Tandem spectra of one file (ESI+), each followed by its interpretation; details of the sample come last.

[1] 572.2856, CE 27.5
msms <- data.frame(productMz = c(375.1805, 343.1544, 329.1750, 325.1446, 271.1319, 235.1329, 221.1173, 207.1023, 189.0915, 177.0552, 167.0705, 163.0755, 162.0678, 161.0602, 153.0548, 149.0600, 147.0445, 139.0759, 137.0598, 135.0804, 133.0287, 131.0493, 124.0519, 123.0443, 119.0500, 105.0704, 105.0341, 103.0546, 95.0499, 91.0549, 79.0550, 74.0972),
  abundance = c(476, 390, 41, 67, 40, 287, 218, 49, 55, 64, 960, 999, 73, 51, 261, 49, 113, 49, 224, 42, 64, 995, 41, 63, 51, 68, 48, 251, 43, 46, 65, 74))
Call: Tentative composition C31H42NO9+.
Annotated peaks: 74.0972 C4H12N+; 79.0550 C6H7+; 91.0549 C7H7+; 95.0499 C6H7O+; 103.0546 C8H7+; 105.0341 C7H5O+; 105.0704 C8H9+; 119.0500 C8H7O+; 123.0443 C7H7O2+; 131.0493 C9H7O+; 133.0287 C8H5O2+; 135.0804 C9H11O+; 137.0598 C8H9O2+; 139.0759 C8H11O2+; 147.0445 C9H7O2+; 149.0600 C9H9O2+; 153.0548 C8H9O3+; 161.0602 C10H9O2+; 163.0755 C10H11O2+; 167.0705 C9H11O3+; 177.0552 C10H9O3+; 189.0915 C12H13O2+; 207.1023 C12H15O3+; 221.1173 C13H17O3+; 235.1329 C14H19O3+; 325.1446 C20H21O4+; 329.1750 C20H25O4+; 343.1544 C20H23O5+; 375.1805 C21H27O6+

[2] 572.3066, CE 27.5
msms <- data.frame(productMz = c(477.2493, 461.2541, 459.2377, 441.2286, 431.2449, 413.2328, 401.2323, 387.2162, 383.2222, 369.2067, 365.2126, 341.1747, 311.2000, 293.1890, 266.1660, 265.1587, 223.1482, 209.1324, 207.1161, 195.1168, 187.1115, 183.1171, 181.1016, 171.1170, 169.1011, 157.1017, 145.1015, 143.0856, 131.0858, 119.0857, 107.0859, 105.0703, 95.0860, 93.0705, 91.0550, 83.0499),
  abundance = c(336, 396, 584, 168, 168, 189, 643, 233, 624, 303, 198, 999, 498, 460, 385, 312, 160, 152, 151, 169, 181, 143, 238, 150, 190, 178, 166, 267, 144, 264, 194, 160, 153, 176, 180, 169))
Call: Tentative composition C28H46NO11+.
Annotated peaks: 83.0499 C5H7O+; 91.0550 C7H7+; 93.0705 C7H9+; 95.0860 C7H11+; 105.0703 C8H9+; 107.0859 C8H11+; 119.0857 C9H11+; 131.0858 C10H11+; 143.0856 C11H11+; 145.1015 C11H13+; 157.1017 C12H13+; 169.1011 C13H13+; 171.1170 C13H15+; 181.1016 C14H13+; 183.1171 C14H15+; 187.1115 C13H15O+; 195.1168 C15H15+; 209.1324 C16H17+; 223.1482 C17H19+; 265.1587 C19H21O+; 266.1660 C19H22O+•; 413.2328 C25H33O5+; 431.2449 C25H35O6+; 441.2286 C26H33O6+; 459.2377 C26H35O7+; 461.2541 C26H37O7+; 477.2493 C26H37O8+

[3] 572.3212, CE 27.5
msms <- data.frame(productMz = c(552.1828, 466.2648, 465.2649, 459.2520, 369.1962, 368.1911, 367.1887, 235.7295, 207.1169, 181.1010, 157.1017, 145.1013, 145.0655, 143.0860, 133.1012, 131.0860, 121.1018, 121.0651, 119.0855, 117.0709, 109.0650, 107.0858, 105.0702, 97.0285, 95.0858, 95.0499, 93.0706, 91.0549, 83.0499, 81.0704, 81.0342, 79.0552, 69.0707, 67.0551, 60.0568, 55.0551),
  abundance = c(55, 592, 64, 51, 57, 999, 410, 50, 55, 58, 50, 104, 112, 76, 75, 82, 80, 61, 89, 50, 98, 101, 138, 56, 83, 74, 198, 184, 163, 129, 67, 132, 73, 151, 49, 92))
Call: Fragments with one fitting formula: 157.1017 C12H13+, 145.1013 C11H13+, 143.0860 C11H11+, 133.1012 C10H13+, 131.0860 C10H11+, 121.1018 C9H13+, 121.0651 C8H9O+, 119.0855 C9H11+, 109.0650 C7H9O+, 107.0858 C8H11+, 105.0702 C8H9+, 97.0285 C5H5O2+, 95.0858 C7H11+, 93.0706 C7H9+, 91.0549 C7H7+, 81.0704 C6H9+.

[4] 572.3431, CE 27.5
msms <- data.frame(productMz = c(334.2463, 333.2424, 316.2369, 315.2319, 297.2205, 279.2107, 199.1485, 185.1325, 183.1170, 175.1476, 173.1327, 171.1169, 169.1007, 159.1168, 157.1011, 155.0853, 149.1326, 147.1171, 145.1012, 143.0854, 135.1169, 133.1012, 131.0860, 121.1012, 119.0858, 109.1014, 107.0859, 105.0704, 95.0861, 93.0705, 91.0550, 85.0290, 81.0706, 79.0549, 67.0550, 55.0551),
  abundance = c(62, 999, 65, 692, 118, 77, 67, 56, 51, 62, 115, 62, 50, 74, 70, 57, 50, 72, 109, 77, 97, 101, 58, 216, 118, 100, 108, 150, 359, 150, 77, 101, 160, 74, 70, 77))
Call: Candidate ion formulas, none certain: C29H50NO10+ (84% of fragment height). Assuming C29H50NO10+: peaks explained: 333.2424 C21H33O3+, 315.2319 C21H31O2+, 279.2107 C21H27+, 199.1485 C15H19+, 185.1325 C14H17+, 183.1170 C14H15+, 175.1476 C13H19+, 173.1327 C13H17+, 171.1169 C13H15+, 169.1007 C13H13+, 159.1168 C12H15+, 157.1011 C12H13+, 155.0853 C12H11+, 149.1326 C11H17+, 147.1171 C11H15+, 145.1012 C11H13+, 143.0854 C11H11+, 135.1169 C10H15+, 133.1012 C10H13+, 131.0860 C10H11+, 121.1012 C9H13+, 119.0858 C9H11+, 109.1014 C8H13+, 107.0859 C8H11+, 105.0704 C8H9+, 95.0861 C7H11+, 93.0705 C7H9+, 91.0550 C7H7+, 85.0290 C4H5O2+, 81.0706 C6H9+, 79.0549 C6H7+, 67.0550 C5H7+, 55.0551 C4H7+.

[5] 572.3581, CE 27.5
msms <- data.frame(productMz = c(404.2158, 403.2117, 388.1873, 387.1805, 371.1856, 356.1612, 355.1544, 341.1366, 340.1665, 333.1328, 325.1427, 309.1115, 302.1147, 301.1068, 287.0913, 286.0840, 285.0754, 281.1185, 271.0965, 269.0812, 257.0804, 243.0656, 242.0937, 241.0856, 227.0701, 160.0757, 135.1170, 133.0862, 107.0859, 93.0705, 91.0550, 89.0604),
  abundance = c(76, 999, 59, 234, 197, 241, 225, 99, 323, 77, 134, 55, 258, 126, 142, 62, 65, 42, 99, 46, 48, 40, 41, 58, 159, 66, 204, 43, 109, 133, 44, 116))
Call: Tentative composition C33H50NO7+.
Annotated peaks: 91.0550 C7H7+; 93.0705 C7H9+; 107.0859 C8H11+; 135.1170 C10H15+; 160.0757 C10H10NO+; 227.0701 C14H11O3+; 241.0856 C15H13O3+; 243.0656 C14H11O4+; 257.0804 C15H13O4+; 269.0812 C16H13O4+; 271.0965 C16H15O4+; 281.1185 C18H17O3+; 285.0754 C16H13O5+; 287.0913 C16H15O5+; 301.1068 C17H17O5+; 302.1147 C17H18O5+•; 340.1665 C21H24O4+•; 355.1544 C21H23O5+; 371.1856 C22H27O5+; 387.1805 C22H27O6+; 403.2117 C23H31O6+

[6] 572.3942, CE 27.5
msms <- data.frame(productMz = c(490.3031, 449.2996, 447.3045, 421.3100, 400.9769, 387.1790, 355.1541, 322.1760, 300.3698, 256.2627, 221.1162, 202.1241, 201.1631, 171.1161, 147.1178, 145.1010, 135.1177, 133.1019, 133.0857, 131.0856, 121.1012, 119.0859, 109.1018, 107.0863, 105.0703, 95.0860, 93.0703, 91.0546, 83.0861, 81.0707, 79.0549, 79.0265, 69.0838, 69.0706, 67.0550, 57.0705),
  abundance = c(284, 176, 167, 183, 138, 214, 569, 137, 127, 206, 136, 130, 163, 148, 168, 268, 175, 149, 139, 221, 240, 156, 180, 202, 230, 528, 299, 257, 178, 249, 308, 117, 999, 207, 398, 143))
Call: Fragments with one fitting formula: 145.1010 C11H13+, 133.1019 C10H13+, 133.0857 C6H13O3+, 131.0856 C10H11+, 121.1012 C9H13+, 119.0859 C9H11+, 109.1018 C8H13+, 105.0703 C8H9+, 95.0860 C7H11+, 93.0703 C7H9+, 91.0546 C7H7+, 83.0861 C6H11+.

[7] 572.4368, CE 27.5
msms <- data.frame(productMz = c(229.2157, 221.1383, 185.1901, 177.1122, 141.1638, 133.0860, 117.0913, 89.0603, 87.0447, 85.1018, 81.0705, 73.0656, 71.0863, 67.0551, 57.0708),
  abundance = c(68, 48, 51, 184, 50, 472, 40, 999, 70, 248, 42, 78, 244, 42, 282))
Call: Tentatively CCCCCCCCCCOCCOCCOCCOCCOCCOCCOCCOCCOCCO or a related isomer (C28H58O10, [M+NH4]+). Class: Organooxygen compounds.
Annotated peaks: 57.0708 C4H9+; 67.0551 C5H7+; 71.0863 C5H11+; 73.0656 C4H9O+; 81.0705 C6H9+; 85.1018 C6H13+; 87.0447 C4H7O2+; 89.0603 C4H9O2+; 117.0913 C6H13O2+; 133.0860 C6H13O3+; 141.1638 C10H21+; 177.1122 C8H17O4+; 185.1901 C12H25O+; 221.1383 C10H21O5+; 229.2157 C14H29O2+
Candidates for C28H58O10 [M+NH4]+, with the chance of each: CCCCCCCCCCOCCOCCOCCOCCOCCOCCOCCOCCOCCO: 53%; CC(C)CCCCCCCOCCOCCOCCOCCOCCOCCOCCOCCOCCO: 4%; not listed: 43%

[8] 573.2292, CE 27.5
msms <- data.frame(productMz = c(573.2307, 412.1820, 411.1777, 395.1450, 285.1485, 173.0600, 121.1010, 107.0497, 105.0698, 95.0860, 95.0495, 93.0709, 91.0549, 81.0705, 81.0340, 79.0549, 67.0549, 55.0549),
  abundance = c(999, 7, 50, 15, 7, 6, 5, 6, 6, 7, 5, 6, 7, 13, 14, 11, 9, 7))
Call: Candidate ion formulas, none certain: C25H37N2O13+ (71% of fragment height). Mass differences fit C6H10O5 to 411.1777. Fragments with one fitting formula: 121.1010 C9H13+, 107.0497 C7H7O+, 105.0698 C8H9+, 95.0860 C7H11+, 95.0495 C6H7O+, 91.0549 C7H7+, 81.0340 C5H5O+.

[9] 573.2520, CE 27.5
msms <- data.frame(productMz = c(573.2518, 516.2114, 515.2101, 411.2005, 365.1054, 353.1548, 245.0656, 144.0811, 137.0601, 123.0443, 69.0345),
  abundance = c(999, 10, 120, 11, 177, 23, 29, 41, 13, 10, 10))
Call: Likely formula C25H42O13 ([M+Na]+, ion C25H42NaO13+).
Annotated peaks: 69.0345 C4H5O+; 123.0443 C7H7O2+; 137.0601 C8H9O2+; 245.0656 C10H13O7+; 365.1054 C12H22NaO11+; 411.2005 C19H32NaO8+; 515.2101 C22H36NaO12+; 573.2518 C25H42NaO13+ precursor

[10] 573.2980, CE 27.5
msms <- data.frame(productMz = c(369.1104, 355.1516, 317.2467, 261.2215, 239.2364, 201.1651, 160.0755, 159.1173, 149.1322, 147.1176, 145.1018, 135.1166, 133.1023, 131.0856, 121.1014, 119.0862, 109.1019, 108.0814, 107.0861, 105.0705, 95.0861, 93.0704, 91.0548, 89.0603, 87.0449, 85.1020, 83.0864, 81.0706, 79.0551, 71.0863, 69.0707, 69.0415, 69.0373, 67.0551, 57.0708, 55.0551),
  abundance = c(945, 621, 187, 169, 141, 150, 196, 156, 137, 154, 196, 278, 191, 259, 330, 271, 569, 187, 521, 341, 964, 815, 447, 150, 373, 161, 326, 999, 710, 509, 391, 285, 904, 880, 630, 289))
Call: Tentative composition C23H41N8O9+. This spectrum alone may not be enough to confirm it.
Annotated peaks: 55.0551 C4H7+; 57.0708 C4H9+; 67.0551 C5H7+; 69.0707 C5H9+; 71.0863 C5H11+; 79.0551 C6H7+; 81.0706 C6H9+; 83.0864 C6H11+; 85.1020 C6H13+; 87.0449 C4H7O2+; 89.0603 C4H9O2+; 91.0548 C7H7+; 93.0704 C7H9+; 95.0861 C7H11+; 105.0705 C8H9+; 107.0861 C8H11+; 108.0814 C7H10N+; 109.1019 C8H13+; 119.0862 C9H11+; 121.1014 C9H13+; 131.0856 C10H11+; 133.1023 C10H13+; 135.1166 C10H15+; 145.1018 C11H13+; 147.1176 C11H15+; 149.1322 C11H17+; 159.1173 C12H15+; 160.0755 C10H10NO+; 201.1651 C15H21+; 317.2467 C19H31N3O+•; 355.1516 C16H23N2O7+

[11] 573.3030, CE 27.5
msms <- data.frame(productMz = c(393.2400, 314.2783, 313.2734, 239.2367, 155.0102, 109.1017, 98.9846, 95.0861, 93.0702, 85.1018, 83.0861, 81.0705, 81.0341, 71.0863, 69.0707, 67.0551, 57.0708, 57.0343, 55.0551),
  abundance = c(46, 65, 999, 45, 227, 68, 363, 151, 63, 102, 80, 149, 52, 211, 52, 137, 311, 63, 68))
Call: Likely the lipid LPI 16:0 (C25H49O12P, [M+H]+).
Annotated peaks: 55.0551 C4H7+; 57.0343 C3H5O+; 57.0708 C4H9+; 67.0551 C5H7+; 69.0707 C5H9+; 71.0863 C5H11+; 81.0341 C5H5O+; 81.0705 C6H9+; 83.0861 C6H11+; 85.1018 C6H13+; 93.0702 C7H9+; 95.0861 C7H11+; 98.9846 H4O4P+; 109.1017 C8H13+; 155.0102 C3H8O5P+; 239.2367 C16H31O+; 313.2734 C19H37O3+; 393.2400 C19H38O6P+

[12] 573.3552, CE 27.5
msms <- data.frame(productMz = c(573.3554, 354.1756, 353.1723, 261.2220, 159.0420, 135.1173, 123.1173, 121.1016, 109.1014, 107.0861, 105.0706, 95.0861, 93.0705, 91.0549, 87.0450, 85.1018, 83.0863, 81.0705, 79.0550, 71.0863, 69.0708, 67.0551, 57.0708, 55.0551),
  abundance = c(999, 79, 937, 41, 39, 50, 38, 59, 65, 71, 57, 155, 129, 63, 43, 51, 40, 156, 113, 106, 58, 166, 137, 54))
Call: Fragments with one fitting formula: 135.1173 C10H15+, 121.1016 C9H13+, 109.1014 C8H13+, 107.0861 C8H11+, 95.0861 C7H11+, 93.0705 C7H9+, 85.1018 C6H13+.

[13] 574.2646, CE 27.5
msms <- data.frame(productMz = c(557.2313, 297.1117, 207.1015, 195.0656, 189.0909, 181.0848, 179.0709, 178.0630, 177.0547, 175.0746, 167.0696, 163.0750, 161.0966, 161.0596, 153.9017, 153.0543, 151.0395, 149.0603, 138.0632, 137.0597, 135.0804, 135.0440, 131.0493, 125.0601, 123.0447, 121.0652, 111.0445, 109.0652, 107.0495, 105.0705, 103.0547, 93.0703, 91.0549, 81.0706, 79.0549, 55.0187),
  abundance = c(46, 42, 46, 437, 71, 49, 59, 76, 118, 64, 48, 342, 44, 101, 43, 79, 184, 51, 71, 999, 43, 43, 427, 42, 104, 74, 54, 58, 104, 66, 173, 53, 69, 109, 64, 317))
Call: Tentative composition C30H40NO10+.
Annotated peaks: 55.0187 C3H3O+; 79.0549 C6H7+; 81.0706 C6H9+; 91.0549 C7H7+; 93.0703 C7H9+; 103.0547 C8H7+; 105.0705 C8H9+; 107.0495 C7H7O+; 109.0652 C7H9O+; 111.0445 C6H7O2+; 121.0652 C8H9O+; 123.0447 C7H7O2+; 125.0601 C7H9O2+; 131.0493 C9H7O+; 135.0440 C8H7O2+; 135.0804 C9H11O+; 137.0597 C8H9O2+; 149.0603 C9H9O2+; 151.0395 C8H7O3+; 153.0543 C8H9O3+; 161.0596 C10H9O2+; 161.0966 C11H13O+; 163.0750 C10H11O2+; 167.0696 C9H11O3+; 177.0547 C10H9O3+; 179.0709 C10H11O3+; 189.0909 C12H13O2+; 195.0656 C10H11O4+; 207.1015 C12H15O3+; 297.1117 C18H17O4+

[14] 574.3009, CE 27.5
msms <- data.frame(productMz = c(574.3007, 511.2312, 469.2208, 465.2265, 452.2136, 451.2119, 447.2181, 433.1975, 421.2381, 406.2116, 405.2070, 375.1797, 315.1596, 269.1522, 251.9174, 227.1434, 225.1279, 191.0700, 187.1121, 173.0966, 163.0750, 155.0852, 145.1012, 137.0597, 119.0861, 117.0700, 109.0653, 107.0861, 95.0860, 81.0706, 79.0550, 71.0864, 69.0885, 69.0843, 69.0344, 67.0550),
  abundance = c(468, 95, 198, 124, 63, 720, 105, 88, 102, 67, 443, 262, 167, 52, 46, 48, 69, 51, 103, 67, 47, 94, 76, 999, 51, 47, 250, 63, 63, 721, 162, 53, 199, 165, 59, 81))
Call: Fragments with one fitting formula: 145.1012 C11H13+, 119.0861 C9H11+, 109.0653 C7H9O+, 107.0861 C8H11+, 95.0860 C7H11+.

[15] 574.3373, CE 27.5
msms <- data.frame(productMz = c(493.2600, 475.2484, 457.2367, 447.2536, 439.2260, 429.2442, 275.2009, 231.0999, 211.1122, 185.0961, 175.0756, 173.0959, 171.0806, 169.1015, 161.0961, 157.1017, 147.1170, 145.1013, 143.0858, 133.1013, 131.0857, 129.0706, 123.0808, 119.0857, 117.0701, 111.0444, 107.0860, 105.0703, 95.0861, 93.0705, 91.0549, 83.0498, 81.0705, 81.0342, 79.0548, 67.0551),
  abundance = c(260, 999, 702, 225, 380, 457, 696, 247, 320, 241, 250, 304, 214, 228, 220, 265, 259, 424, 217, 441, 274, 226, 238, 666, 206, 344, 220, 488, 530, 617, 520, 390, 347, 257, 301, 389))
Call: Tentative composition C32H48NO8+.
Annotated peaks: 67.0551 C5H7+; 79.0548 C6H7+; 81.0342 C5H5O+; 81.0705 C6H9+; 83.0498 C5H7O+; 91.0549 C7H7+; 93.0705 C7H9+; 95.0861 C7H11+; 105.0703 C8H9+; 107.0860 C8H11+; 111.0444 C6H7O2+; 117.0701 C9H9+; 119.0857 C9H11+; 123.0808 C8H11O+; 129.0706 C10H9+; 131.0857 C10H11+; 133.1013 C10H13+; 143.0858 C11H11+; 145.1013 C11H13+; 147.1170 C11H15+; 157.1017 C12H13+; 161.0961 C11H13O+; 169.1015 C13H13+; 171.0806 C12H11O+; 173.0959 C12H13O+; 175.0756 C11H11O2+; 185.0961 C13H13O+; 211.1122 C15H15O+; 275.2009 C18H27O2+; 429.2442 C29H33O3+; 447.2536 C29H35O4+; 457.2367 C30H33O4+; 475.2484 C30H35O5+; 493.2600 C30H37O6+

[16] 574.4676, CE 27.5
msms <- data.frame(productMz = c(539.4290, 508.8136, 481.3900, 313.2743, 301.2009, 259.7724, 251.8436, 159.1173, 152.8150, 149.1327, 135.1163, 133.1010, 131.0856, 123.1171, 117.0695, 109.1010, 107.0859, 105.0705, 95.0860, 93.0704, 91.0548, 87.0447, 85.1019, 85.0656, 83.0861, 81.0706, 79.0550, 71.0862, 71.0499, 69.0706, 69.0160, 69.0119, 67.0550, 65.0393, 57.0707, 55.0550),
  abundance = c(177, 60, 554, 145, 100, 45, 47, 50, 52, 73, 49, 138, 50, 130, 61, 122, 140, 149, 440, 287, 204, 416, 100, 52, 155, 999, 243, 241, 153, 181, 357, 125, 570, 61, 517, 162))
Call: Tentative composition C32H64NO7+.
Annotated peaks: 55.0550 C4H7+; 57.0707 C4H9+; 65.0393 C5H5+; 67.0550 C5H7+; 69.0706 C5H9+; 71.0499 C4H7O+; 71.0862 C5H11+; 79.0550 C6H7+; 81.0706 C6H9+; 83.0861 C6H11+; 85.0656 C5H9O+; 85.1019 C6H13+; 87.0447 C4H7O2+; 91.0548 C7H7+; 93.0704 C7H9+; 95.0860 C7H11+; 105.0705 C8H9+; 107.0859 C8H11+; 109.1010 C8H13+; 117.0695 C9H9+; 123.1171 C9H15+; 131.0856 C10H11+; 133.1010 C10H13+; 135.1163 C10H15+; 149.1327 C11H17+; 159.1173 C12H15+; 301.2009 C16H29O5+; 313.2743 C19H37O3+; 481.3900 C29H53O5+

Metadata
Species named by the depositors: Schisandra chinensis
Instrument: Q Exactive
Data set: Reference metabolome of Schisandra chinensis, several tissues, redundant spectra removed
